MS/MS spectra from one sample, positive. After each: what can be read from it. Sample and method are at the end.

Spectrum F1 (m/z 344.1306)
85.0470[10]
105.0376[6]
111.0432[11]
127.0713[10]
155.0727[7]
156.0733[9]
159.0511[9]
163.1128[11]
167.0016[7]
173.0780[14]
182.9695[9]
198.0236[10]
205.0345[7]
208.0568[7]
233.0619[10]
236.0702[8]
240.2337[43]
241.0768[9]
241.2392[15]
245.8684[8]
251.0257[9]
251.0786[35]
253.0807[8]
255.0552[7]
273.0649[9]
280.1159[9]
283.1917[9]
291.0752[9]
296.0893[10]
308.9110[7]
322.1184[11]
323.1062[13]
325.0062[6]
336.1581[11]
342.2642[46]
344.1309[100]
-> Tentative composition C15H22NO8+. The call may need more than this one scan. Retention time: 4.8 min.

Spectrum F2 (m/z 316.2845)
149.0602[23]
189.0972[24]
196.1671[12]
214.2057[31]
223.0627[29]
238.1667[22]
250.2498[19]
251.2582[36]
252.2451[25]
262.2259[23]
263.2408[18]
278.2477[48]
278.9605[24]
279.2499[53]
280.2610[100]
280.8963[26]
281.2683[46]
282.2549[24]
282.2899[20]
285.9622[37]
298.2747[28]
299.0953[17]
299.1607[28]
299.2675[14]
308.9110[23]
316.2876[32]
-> Tentative composition C18H38NO3+. Retention time: 4.8 min.

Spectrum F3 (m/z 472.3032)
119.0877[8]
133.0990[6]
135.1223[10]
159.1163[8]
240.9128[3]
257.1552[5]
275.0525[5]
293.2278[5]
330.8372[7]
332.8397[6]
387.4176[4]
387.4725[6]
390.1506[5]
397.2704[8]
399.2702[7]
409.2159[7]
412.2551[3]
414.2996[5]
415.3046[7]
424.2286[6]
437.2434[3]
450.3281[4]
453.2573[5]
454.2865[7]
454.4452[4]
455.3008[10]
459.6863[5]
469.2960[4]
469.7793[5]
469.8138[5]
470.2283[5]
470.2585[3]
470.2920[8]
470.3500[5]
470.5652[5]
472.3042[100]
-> Ion formula C26H43NNaO5+; adduct and structure open. Another ion of the same compound would help confirm this. Retention time: 4.8 min.

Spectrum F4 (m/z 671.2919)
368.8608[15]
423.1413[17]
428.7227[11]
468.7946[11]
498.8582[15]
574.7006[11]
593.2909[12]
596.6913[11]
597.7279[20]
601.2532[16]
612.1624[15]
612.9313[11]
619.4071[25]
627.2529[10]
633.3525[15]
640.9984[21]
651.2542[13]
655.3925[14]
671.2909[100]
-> Tentative composition C30H48NaO15+. Another ion of the same compound would help confirm this. Much of the strong signal is not assigned to this ion. Retention time: 4.9 min.

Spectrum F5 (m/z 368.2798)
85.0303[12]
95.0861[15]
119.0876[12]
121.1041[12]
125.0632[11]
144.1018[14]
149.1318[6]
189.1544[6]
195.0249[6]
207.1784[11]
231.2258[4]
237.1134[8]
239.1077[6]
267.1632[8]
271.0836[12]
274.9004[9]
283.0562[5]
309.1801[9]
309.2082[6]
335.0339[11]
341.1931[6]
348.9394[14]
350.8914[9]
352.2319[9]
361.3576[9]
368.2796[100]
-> Tentative composition C21H38NO4+. Retention time: 4.9 min.

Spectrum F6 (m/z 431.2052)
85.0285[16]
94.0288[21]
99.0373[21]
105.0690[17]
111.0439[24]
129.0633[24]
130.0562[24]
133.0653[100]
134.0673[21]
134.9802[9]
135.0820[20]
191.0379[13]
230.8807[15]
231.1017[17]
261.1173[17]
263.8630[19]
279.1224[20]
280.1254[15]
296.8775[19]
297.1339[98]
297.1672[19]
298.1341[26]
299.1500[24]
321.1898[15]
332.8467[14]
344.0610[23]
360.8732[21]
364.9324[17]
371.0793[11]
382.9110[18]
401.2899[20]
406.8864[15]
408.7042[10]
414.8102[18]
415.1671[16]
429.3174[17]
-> Ion formula C24H31O7+; adduct and structure open. A better scan would help confirm this. Retention time: 4.9 min.

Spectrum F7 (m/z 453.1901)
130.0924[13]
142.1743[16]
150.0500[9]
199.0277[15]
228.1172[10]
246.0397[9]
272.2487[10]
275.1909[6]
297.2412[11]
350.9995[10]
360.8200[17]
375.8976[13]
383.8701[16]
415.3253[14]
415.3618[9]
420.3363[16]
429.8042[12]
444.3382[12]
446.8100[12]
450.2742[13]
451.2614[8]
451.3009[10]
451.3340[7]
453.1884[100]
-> Ion formula C24H30NaO7+; adduct and structure open. Another ion of the same compound would help confirm this. Much of the strong signal is not assigned to this ion. Retention time: 5.0 min.

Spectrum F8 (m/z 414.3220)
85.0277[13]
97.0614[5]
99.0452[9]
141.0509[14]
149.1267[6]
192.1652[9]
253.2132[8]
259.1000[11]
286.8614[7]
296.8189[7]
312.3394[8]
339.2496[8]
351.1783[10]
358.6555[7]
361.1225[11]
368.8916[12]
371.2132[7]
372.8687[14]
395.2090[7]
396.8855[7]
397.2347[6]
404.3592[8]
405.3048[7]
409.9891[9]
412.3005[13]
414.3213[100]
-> Tentative composition C23H44NO5+. A better scan would help confirm this. Retention time: 5.1 min.

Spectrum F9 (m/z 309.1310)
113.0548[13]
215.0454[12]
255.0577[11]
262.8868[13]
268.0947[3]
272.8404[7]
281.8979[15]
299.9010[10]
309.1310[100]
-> Tentative composition C14H22NaO6+. Another ion of the same compound would help confirm this. Retention time: 5.1 min.

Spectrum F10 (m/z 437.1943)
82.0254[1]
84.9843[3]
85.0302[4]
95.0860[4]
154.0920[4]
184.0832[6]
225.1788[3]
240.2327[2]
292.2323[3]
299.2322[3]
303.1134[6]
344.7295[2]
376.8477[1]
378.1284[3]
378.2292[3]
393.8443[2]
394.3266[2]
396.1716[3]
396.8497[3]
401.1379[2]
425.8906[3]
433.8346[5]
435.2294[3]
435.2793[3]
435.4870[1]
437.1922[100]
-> Tentative composition C24H30NaO6+. Another ion of the same compound would help confirm this. Retention time: 5.2 min.

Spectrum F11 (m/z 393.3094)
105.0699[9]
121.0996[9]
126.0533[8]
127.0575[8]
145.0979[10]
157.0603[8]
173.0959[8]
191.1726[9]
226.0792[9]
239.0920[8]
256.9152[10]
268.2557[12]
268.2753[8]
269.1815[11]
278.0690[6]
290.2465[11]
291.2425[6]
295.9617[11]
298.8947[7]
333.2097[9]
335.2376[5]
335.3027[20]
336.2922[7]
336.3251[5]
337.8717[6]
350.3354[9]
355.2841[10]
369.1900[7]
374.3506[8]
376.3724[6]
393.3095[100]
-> Tentative composition C21H42N2NaO3+. A better scan would help confirm this. Retention time: 5.2 min.

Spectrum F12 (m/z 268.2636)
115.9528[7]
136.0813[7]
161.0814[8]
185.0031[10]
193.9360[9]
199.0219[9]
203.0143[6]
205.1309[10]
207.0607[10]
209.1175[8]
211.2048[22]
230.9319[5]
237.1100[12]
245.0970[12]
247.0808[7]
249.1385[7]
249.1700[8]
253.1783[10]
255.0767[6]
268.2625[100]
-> Tentative composition C17H34NO+. A better scan would help confirm this. Retention time: 5.2 min.

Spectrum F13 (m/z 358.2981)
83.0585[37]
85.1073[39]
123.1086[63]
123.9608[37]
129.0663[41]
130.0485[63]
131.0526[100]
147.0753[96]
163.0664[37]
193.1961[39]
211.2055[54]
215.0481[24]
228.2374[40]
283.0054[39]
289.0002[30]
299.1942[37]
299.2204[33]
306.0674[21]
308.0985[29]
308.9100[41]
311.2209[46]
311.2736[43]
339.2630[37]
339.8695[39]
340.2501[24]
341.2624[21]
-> Tentative composition C20H40NO4+. A better scan would help confirm this. Much of the strong signal is not assigned to this ion. Retention time: 5.3 min.

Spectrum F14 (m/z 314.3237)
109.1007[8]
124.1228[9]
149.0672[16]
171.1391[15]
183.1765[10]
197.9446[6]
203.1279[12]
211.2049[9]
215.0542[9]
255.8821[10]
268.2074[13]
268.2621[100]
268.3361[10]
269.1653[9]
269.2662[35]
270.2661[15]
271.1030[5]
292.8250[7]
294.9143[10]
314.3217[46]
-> Tentative composition C19H41N2O+. What was isolated is the M+1 isotope of that ion. Retention time: 5.3 min.

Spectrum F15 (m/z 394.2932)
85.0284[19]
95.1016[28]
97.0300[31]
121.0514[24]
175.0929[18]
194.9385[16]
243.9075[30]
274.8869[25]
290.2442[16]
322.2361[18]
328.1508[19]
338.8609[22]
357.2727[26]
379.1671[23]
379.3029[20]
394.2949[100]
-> Tentative composition C21H41NNaO4+. Another ion of the same compound would help confirm this. Retention time: 5.3 min.

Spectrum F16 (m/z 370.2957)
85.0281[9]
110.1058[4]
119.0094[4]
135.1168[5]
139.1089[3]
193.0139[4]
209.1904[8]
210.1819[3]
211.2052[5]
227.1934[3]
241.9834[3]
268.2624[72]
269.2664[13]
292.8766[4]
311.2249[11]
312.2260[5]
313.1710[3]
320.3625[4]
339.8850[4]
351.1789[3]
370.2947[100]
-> A weak lead: CAR 14:1, C21H40NO4, [M]+. Retention time: 5.3 min.
Peak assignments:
  85.0281 = C4H5O2+
  135.1168 = C10H15+
  209.1904 = C14H25O+ loss of C7H15NO3
  211.2052 = C14H27O+ loss of C7H13NO3
  268.2624 = C17H34NO+ loss of C4H6O3
  311.2249 = C18H31O4+ loss of C3H9N
  370.2947 = C21H40NO4+ precursor

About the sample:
Sample origin: Homo sapiens
Acquired on: maXis
Sample: clinical group: healthy; material: skin swab, armpit; time: Week 6; method: reverse phase C18, positive ESI, Maxis Impact II
Project: Lululemon clothes study
